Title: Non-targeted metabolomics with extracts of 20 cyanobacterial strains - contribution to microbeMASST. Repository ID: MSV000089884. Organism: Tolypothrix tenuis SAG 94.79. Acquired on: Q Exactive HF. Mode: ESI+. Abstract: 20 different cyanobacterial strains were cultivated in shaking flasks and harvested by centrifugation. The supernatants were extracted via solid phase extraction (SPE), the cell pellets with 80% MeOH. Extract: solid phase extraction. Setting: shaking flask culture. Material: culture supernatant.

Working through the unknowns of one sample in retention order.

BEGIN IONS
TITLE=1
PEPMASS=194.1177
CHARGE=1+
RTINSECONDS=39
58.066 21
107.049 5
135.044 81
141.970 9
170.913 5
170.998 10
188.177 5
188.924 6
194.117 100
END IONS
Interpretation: [M]+ of C11H16NO2; best candidate, uncertain: (4-carboxyphenyl)methyl-trimethylazanium, C[N+](C)(C)Cc1ccc(C(=O)O)cc1. (p = 0.56).
Chance of each structure for C11H16NO2 [M]+: (4-carboxyphenyl)methyl-trimethylazanium, C[N+](C)(C)Cc1ccc(C(=O)O)cc1 (56%) | (3-carboxyphenyl)methyl-trimethylazanium, C[N+](C)(C)Cc1cccc(C(=O)O)c1 (6%) | something else (38%)
Peak assignments: 58.066: C3H8N+ | 107.049: C7H7O+ (loss of C4H9NO) | 135.044: C8H7O2+ (loss of C3H9N) | 194.117: C11H16NO2+ (precursor)

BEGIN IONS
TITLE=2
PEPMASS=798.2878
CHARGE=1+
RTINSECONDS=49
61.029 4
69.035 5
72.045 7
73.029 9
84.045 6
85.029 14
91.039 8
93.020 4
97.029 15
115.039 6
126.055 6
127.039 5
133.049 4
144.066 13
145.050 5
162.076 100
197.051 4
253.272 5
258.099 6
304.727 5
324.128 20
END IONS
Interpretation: By mass alone: 162.076 C6H12NO4+, 145.050 C6H9O4+, 144.066 C6H10NO3+, 126.055 C6H8NO2+, 115.039 C5H7O3+, 97.029 C5H5O2+, 91.039 C3H7O3+, 73.029 C3H5O2+. Formula: undetermined. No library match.

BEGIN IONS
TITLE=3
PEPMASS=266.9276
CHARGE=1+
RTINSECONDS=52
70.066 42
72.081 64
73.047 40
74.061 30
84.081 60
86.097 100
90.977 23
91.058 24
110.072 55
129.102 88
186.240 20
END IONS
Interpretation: Formula: undetermined. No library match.
